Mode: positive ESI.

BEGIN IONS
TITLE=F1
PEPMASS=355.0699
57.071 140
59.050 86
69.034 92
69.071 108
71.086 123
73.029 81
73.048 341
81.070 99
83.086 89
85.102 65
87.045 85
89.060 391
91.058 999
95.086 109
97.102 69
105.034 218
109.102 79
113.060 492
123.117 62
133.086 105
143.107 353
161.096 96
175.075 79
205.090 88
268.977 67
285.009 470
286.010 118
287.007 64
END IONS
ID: Likely siloxane background ion. This scan alone may not settle the call. (p = 0.93). RT = 14.6 min

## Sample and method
Sample origin: Theonella swinhoei
Instrument: Q Exactive
Preparation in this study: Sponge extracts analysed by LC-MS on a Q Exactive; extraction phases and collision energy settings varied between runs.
Study: Theonella swinhoei (white chemotype)
